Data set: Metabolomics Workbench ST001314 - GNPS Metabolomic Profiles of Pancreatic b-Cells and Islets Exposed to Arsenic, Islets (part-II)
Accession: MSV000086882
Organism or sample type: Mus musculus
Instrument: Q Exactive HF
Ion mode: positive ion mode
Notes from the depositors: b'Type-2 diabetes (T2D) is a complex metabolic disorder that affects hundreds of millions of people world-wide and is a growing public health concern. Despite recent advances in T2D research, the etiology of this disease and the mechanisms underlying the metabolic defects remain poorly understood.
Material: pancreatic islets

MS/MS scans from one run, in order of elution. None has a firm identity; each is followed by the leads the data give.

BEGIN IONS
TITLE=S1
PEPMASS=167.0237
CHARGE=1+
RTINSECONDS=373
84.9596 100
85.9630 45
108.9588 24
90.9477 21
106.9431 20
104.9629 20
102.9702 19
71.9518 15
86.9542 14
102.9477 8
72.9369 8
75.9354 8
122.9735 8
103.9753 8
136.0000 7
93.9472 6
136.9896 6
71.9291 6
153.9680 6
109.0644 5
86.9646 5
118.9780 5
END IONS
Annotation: Reads as inorganic or metal-containing ion.

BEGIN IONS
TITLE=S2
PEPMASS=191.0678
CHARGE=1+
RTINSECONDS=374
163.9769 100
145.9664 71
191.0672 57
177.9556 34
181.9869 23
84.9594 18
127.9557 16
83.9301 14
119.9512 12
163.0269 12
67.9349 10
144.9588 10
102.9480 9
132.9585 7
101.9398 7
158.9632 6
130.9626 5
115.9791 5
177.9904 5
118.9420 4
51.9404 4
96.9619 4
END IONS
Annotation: Reads as inorganic or metal-containing ion.

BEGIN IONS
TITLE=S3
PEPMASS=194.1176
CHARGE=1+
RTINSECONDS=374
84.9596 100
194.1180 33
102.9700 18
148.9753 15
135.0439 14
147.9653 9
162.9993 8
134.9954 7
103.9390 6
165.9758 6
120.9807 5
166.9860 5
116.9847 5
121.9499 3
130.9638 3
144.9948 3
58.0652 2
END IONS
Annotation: Tentative composition C11H16NO2+. This spectrum alone may not be enough to confirm it. Much of the strong signal is not assigned to this ion.

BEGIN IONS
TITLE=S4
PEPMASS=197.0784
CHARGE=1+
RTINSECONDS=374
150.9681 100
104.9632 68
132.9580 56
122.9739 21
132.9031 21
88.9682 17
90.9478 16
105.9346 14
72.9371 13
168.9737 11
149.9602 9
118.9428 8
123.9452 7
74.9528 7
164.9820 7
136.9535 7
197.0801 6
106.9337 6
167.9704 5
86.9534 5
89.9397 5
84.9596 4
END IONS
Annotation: Reads as inorganic or metal-containing ion.

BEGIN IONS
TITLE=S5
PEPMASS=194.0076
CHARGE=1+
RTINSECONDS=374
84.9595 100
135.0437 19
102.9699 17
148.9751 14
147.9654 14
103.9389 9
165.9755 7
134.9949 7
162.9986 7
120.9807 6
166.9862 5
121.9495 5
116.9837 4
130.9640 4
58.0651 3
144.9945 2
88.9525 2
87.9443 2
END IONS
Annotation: Reads as inorganic or metal-containing ion.

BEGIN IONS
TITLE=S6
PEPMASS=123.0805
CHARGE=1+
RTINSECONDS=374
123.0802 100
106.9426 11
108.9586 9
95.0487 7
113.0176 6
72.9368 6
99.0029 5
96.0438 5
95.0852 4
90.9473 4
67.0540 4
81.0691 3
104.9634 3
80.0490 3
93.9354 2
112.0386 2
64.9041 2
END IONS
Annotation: Likely formula C8H10O ([M+H]+, ion C8H11O+).

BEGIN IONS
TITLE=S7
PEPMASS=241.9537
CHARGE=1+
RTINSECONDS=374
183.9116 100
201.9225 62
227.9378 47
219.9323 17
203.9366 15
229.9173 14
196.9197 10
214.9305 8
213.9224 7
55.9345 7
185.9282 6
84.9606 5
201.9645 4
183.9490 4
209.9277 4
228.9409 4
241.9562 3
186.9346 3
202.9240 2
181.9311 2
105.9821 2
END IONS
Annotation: Reads as inorganic or metal-containing ion.

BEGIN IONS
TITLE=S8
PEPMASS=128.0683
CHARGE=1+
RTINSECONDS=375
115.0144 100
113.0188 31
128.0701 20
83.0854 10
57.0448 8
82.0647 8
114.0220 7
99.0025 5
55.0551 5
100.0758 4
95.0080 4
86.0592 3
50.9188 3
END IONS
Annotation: Composition C4H11NNaO2+; not identified further. Another ion of the same compound would help confirm this. Much of the strong signal is not assigned to this ion.

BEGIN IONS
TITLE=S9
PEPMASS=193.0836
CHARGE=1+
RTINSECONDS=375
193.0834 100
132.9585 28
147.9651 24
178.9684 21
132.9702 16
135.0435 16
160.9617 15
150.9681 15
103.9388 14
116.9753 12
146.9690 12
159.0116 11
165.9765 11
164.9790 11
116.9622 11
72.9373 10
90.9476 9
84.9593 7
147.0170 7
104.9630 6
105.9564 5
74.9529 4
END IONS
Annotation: Composition C9H14NaO3+; not identified further. Possibly formed in the source. Much of the strong signal is not assigned to this ion.

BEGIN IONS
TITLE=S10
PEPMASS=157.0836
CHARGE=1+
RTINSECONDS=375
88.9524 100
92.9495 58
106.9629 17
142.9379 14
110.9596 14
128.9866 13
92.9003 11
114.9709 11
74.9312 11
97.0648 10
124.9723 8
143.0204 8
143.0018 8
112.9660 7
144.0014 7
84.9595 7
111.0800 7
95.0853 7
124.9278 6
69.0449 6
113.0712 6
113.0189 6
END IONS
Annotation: Tentative composition C6H14NaO3+. This spectrum alone may not be enough to confirm it. Much of the strong signal is not assigned to this ion.

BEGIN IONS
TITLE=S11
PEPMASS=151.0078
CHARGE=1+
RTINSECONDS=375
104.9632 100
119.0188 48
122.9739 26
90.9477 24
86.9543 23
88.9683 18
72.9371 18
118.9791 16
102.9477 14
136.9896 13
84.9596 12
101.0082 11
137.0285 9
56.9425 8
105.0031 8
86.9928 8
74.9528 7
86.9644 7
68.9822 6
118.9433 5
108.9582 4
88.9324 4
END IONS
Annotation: Reads as inorganic or metal-containing ion.

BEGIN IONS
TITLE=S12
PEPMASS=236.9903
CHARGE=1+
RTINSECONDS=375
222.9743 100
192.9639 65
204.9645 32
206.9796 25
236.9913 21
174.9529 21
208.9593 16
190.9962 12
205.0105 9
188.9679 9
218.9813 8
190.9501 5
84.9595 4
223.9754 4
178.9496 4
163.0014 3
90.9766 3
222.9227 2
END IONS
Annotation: Reads as inorganic or metal-containing ion.

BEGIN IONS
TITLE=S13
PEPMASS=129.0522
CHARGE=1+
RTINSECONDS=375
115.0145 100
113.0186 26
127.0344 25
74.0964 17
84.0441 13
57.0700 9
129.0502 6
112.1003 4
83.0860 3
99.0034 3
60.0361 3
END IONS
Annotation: Likely magnesium adduct ion: MgC6H10Na+.

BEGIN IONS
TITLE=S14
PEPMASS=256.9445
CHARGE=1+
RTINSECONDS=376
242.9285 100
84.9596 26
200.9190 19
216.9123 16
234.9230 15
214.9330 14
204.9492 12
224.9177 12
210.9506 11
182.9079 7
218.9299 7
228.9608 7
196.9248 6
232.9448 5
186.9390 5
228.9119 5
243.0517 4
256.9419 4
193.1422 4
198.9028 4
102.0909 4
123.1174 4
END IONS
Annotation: Reads as inorganic or metal-containing ion.

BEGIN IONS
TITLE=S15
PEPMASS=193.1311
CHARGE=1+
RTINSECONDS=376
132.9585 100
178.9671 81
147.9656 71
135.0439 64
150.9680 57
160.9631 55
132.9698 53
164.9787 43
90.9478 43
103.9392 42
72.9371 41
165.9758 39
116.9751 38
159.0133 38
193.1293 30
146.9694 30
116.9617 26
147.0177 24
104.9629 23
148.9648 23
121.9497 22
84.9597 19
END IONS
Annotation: Reads as inorganic or metal-containing ion.

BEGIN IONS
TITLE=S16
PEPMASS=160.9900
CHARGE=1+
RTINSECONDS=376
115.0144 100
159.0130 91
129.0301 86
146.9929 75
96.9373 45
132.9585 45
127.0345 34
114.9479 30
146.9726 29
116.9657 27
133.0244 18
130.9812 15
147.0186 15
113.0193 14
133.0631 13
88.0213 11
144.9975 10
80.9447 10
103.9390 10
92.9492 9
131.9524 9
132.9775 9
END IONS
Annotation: Mass differences fit C2H4 to 132.9585, C2H6O to 114.9479.

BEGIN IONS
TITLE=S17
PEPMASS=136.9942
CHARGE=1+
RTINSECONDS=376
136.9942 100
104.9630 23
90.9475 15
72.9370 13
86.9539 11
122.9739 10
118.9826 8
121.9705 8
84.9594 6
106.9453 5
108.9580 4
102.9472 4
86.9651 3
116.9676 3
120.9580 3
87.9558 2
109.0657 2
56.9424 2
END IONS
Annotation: Reads as inorganic or metal-containing ion.

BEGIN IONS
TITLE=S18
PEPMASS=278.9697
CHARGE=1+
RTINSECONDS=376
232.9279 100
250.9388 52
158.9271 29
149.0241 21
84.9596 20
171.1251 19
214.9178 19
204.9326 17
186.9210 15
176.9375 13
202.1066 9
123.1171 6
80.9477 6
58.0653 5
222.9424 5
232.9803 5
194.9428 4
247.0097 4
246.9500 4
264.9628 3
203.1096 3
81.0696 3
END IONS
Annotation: Reads as inorganic or metal-containing ion. This scan alone may not settle the call.

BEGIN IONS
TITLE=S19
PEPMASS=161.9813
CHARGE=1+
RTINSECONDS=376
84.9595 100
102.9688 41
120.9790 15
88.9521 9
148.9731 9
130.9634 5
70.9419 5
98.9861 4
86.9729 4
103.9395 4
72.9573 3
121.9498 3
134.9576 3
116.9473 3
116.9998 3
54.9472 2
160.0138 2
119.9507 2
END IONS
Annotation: Reads as inorganic or metal-containing ion.

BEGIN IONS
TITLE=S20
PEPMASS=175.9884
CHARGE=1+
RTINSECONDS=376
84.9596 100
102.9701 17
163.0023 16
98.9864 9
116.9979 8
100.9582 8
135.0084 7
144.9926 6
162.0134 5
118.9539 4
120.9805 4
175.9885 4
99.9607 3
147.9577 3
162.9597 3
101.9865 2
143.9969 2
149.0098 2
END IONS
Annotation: Reads as inorganic or metal-containing ion.

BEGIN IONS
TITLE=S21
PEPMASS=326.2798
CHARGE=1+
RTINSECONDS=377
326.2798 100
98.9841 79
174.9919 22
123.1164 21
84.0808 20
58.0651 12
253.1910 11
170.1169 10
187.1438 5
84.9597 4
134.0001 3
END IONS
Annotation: Composition C18H36N3O2+; not identified further. This scan alone may not settle the call.

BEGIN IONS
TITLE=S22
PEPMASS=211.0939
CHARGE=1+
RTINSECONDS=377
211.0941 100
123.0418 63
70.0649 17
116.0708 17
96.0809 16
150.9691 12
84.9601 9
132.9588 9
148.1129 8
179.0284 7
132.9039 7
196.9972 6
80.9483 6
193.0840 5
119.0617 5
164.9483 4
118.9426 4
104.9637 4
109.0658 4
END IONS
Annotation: Unknown.
